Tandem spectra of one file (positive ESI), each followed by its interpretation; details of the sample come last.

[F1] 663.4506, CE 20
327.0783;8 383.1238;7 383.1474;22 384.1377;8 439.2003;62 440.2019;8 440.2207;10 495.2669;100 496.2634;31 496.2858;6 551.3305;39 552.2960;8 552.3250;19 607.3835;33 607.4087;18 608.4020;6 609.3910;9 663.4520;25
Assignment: [M+H]+ of C42H63O4P; probably Tris(2,4-di-tert-butylphenyl)phosphate, CC(C)(C)c1ccc(OP(=O)(Oc2ccc(C(C)(C)C)cc2C(C)(C)C)Oc2ccc(C(C)(C)C)cc2C(C)(C)C)c(C(C)(C)C)c1 or a near isomer. (p = 0.77). RT 5.0 min.
Structure candidates for C42H63O4P [M+H]+, most likely first: Tris(2,4-di-tert-butylphenyl)phosphate, CC(C)(C)c1ccc(OP(=O)(Oc2ccc(C(C)(C)C)cc2C(C)(C)C)Oc2ccc(C(C)(C)C)cc2C(C)(C)C)c(C(C)(C)C)c1 (0.28); none of these (0.72)
Peaks: 439.2003: C26H32O4P+; 495.2669: C30H40O4P+ (C12H24 lost); 551.3305: C34H48O4P+ (C8H16 lost); 663.4520: C42H64O4P+ precursor

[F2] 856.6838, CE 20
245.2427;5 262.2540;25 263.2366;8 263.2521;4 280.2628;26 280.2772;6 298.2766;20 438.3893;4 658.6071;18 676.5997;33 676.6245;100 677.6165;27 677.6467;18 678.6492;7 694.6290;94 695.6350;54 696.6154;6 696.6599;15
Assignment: Likely formula C49H93NO10 ([M+H]+, ion C49H94NO10+). (p = 0.87). RT 5.0 min.
Peaks: 262.2540: C18H32N+; 263.2366: C18H31O+; 280.2628: C18H34NO+; 298.2766: C18H36NO2+; 438.3893: C27H52NO3+; 676.5997: C46H78NO2+ (C3H16O8 lost); 676.6245: C43H82NO4+ (C6H12O6 lost); 677.6165: C47H81O2+ (C2H13NO8 lost); 677.6467: C44H85O4+ (C5H9NO6 lost); 694.6290: C43H84NO5+ (C6H10O5 lost); 695.6350: C47H83O3+ (C2H11NO7 lost); 696.6154: C42H82NO6+ (C7H12O4 lost); 696.6599: C47H86NO2+ (C2H8O8 lost)

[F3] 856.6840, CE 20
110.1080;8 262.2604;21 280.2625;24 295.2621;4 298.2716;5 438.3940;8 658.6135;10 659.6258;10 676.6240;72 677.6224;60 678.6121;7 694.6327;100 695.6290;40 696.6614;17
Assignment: Likely formula C49H93NO10 ([M+H]+, ion C49H94NO10+). (p = 0.82). RT 5.1 min.
Peaks: 280.2625: C18H34NO+; 295.2621: C19H35O2+; 298.2716: C18H36NO2+; 438.3940: C27H52NO3+; 658.6135: C43H80NO3+ (C6H14O7 lost); 659.6258: C40H83O6+ (C9H11NO4 lost); 676.6240: C43H82NO4+ (C6H12O6 lost); 677.6224: C47H81O2+ (C2H13NO8 lost); 678.6121: C46H80NO2+ (C3H14O8 lost); 694.6327: C43H84NO5+ (C6H10O5 lost); 695.6290: C47H83O3+ (C2H11NO7 lost); 696.6614: C47H86NO2+ (C2H8O8 lost)

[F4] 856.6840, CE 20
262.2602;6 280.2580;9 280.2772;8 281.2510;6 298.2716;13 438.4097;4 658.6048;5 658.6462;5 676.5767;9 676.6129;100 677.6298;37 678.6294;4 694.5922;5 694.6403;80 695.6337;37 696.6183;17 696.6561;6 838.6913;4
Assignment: Likely formula C49H93NO10 ([M+H]+, ion C49H94NO10+). This scan alone may not settle the call. (p = 0.78). RT 5.1 min.
Peaks: 298.2716: C18H36NO2+; 438.4097: C31H52N+; 658.6462: C44H84NO2+ (C5H10O8 lost); 676.5767: C38H78NO8+ (C11H16O2 lost); 676.6129: C39H82NO7+ (C10H12O3 lost); 694.5922: C42H80NO6+ (C7H14O4 lost); 694.6403: C43H84NO5+ (C6H10O5 lost); 695.6337: C47H83O3+ (C2H11NO7 lost); 696.6183: C42H82NO6+ (C7H12O4 lost); 696.6561: C43H86NO5+ (C6H8O5 lost)

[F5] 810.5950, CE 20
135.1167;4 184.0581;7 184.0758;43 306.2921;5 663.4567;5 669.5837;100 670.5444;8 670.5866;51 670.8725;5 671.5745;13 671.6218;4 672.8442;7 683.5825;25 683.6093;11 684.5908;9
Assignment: Tentative composition C46H85NO8P+. Likely class: Glycerophospholipids. (p = 0.75). RT 5.1 min.
Peaks: 135.1167: C10H15+; 184.0758: C12H10NO+; 669.5837: C44H77O4+ (C2H8NO4P lost); 670.5866: C40H81NO4P+ (C6H4O4 lost)

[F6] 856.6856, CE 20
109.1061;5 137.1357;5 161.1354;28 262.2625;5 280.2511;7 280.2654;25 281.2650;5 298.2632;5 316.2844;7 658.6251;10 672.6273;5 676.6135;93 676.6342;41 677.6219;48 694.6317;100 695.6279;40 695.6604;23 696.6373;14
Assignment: Likely formula C49H93NO10 ([M+H]+, ion C49H94NO10+). Likely class: Sphingolipids. (p = 0.83). RT 5.1 min.
Peaks: 280.2654: C18H34NO+; 316.2844: C18H38NO3+; 658.6251: C47H80N+ (C2H14O10 lost); 672.6273: C44H82NO3+ (C5H12O7 lost); 676.6135: C39H82NO7+ (C10H12O3 lost); 676.6342: C47H82NO+ (C2H12O9 lost); 677.6219: C47H81O2+ (C2H13NO8 lost); 694.6317: C43H84NO5+ (C6H10O5 lost); 695.6279: C47H83O3+ (C2H11NO7 lost); 695.6604: C44H87O5+ (C5H7NO5 lost)

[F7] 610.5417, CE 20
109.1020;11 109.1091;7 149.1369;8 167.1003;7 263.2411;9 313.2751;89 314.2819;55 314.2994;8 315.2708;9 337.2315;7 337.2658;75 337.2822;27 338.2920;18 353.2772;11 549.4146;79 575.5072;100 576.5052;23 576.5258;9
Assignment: Tentative composition C37H72NO5+. Likely class: Glycerolipids. (p = 0.88). RT 5.1 min.
Peaks: 109.1020: C8H13+; 313.2751: C19H37O3+; 315.2708: C22H35O+; 575.5072: C37H67O4+ (H2O + NH3 lost); 576.5052: C36H66NO4+ (CH6O lost)

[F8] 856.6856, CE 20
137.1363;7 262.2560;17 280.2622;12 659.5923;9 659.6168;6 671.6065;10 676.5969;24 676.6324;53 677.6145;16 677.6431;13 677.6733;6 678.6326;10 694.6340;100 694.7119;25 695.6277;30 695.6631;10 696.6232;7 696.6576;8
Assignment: Likely formula C49H93NO10 ([M+H]+, ion C49H94NO10+). This scan alone may not settle the call. (p = 0.81). RT 5.1 min.
Peaks: 280.2622: C18H34NO+; 659.5923: C43H79O4+ (C6H15NO6 lost); 676.5969: C46H78NO2+ (C3H16O8 lost); 676.6324: C47H82NO+ (C2H12O9 lost); 677.6145: C43H81O5+ (C6H13NO5 lost); 677.6431: C44H85O4+ (C5H9NO6 lost); 677.6733: C45H89O3+ (C4H5NO7 lost); 694.6340: C43H84NO5+ (C6H10O5 lost); 694.7119: C45H92NO3+ (C4H2O7 lost); 695.6277: C47H83O3+ (C2H11NO7 lost); 695.6631: C48H87O2+ (CH7NO8 lost); 696.6232: C46H82NO3+ (C3H12O7 lost)

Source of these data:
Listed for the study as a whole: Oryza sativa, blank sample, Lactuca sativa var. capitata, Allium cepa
Mass spectrometer: Waters Xevo G2 Q-Tof
Sample: organism: Eutrema japonicum; tissue: leaf, stem
Dataset: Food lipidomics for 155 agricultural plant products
